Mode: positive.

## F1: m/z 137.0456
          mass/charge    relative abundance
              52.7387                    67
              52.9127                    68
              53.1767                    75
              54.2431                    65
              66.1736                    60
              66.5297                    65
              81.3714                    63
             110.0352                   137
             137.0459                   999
Ion formula C5H5N4O+; adduct and structure open. This scan alone may not settle the call. RT 3.8 min. Energy setting: 50.

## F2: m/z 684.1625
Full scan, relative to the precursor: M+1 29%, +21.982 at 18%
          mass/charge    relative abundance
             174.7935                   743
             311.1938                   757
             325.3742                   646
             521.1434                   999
Reads as siloxane background ion. This scan alone may not settle the call. Estimated probability 0.93. RT 3.8 min. Energy setting: 50.

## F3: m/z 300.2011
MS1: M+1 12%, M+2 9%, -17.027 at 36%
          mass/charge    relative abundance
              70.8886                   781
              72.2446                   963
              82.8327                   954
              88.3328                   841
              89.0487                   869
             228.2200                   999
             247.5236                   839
Ion formula C12H30NO7+; adduct and structure open. This scan alone may not settle the call. Some main peaks are unassigned, so the spectrum may be mixed. RT 3.8 min. Energy setting: 50.

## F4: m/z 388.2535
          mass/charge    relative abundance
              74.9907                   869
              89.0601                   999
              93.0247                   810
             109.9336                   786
Likely Octaethylene glycol, OCCOCCOCCOCCOCCOCCOCCOCCO (C16H34O9, [M+NH4]+). Some main peaks are unassigned, so the spectrum may be mixed. RT 3.8 min. Energy setting: 50.

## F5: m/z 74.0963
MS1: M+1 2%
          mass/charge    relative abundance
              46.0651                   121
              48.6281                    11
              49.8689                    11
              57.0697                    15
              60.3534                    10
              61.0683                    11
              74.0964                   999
Ion formula C4H12N+; adduct and structure open. Class: Organonitrogen compounds. Estimated probability 1.00. RT 3.8 min. Energy setting: 50.
Peak assignments: 46.0651 = C2H8N+ (C2H4 lost); 57.0697 = C4H9+ (NH3 lost); 74.0964 = C4H12N+ precursor

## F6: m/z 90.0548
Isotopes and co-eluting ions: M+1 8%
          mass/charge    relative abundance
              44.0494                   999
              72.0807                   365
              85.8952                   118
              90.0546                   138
Likely formula C3H7NO2 ([M+H]+, ion C3H8NO2+). Estimated probability 0.76. RT 3.8 min. Energy setting: 50.
Possible structures for C3H7NO2 [M+H]+ (probability): Alanine, CC(N)C(=O)O: 14%; Sarcosine, CNCC(=O)O: 4%; beta-Alanine, NCCC(=O)O: 3%; other: 79%
Peak assignments: 44.0494 = C2H6N+ (CH2O2 lost); 90.0546 = C3H8NO2+ precursor

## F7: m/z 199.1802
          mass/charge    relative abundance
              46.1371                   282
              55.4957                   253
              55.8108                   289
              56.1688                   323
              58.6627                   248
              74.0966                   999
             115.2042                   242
Ion formula C11H23N2O+; adduct and structure open. This scan alone may not settle the call. Some main peaks are unassigned, so the spectrum may be mixed. RT 3.8 min. Energy setting: 50.

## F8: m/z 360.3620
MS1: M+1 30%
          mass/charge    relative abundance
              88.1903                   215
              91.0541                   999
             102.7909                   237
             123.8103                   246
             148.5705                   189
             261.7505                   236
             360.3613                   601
Ion formula C25H46N+; adduct and structure open. This scan alone may not settle the call. RT 3.8 min. Energy setting: 50.

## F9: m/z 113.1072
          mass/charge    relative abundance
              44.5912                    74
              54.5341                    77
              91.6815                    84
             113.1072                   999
Ion formula C6H13N2+; adduct and structure open. This scan alone may not settle the call. RT 3.8 min. Energy setting: 50.

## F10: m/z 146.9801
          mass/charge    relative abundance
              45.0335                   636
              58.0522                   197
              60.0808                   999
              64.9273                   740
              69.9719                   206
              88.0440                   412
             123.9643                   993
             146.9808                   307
Reads as inorganic or metal-containing ion. This scan alone may not settle the call. Estimated probability 0.78. The spectrum may be mixed. RT 3.8 min. Energy setting: 50.

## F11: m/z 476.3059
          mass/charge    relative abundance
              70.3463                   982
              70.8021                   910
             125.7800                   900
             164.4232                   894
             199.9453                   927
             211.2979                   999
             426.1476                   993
Best ion formula, uncertain: C20H46NO11+. This scan alone may not settle the call. Some main peaks are unassigned, so the spectrum may be mixed. RT 3.8 min. Energy setting: 50.

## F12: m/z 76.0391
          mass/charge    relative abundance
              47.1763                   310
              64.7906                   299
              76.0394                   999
Best ion formula, uncertain: C2H6NO2+. This scan alone may not settle the call. RT 3.8 min. Energy setting: 50.

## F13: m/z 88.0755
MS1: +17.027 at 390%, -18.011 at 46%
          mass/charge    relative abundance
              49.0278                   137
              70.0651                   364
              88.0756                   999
Likely formula C4H9NO ([M+H]+, ion C4H10NO+). This scan alone may not settle the call. Estimated probability 0.82. RT 3.8 min. Energy setting: 50.
Possible structures for C4H9NO [M+H]+ (probability): Dimethylacetamide, CC(=O)N(C)C: 22%; 3-aminobutan-2-one, CC(=O)C(C)N: 6%; pyrrolidin-3-ol, OC1CCNC1: 3%; 2-(1-Aziridinyl)ethanol, OCCN1CC1: 3%; other: 66%
Peak assignments: 70.0651 = C4H8N+ (H2O lost); 88.0756 = C4H10NO+ precursor

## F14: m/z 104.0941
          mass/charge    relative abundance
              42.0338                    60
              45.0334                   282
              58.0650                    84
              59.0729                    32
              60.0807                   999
Small ions: 60.0807 C3H10N+, 58.0650 C3H8N+, 45.0334 C2H5O+. The spectrum may be mixed. RT 3.8 min. Energy setting: 50.

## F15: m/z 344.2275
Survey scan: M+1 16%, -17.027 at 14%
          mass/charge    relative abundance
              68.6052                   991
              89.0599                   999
Likely heptaethylene glycol, OCCOCCOCCOCCOCCOCCOCCO (C14H30O8, [M+NH4]+). This scan alone may not settle the call. Estimated probability 0.71. RT 3.8 min. Energy setting: 50.
Possible structures for C14H30O8 [M+NH4]+ (probability): heptaethylene glycol, OCCOCCOCCOCCOCCOCCOCCO: 71%; other: 29%
Peak assignments: 89.0599 = C4H9O2+

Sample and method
Organism or sample type: Homo sapiens (uninfected)
Mass spectrometer: Thermo Orbitrap Exploris 240
This injection: health: uninfected; material: red blood cells; treatment: vehicle (DMSO); time: 12 h; chromatography: HILIC; Atlantis Premier BEH Z-HILIC (100 x 2.1mm, 1.7um)
Title: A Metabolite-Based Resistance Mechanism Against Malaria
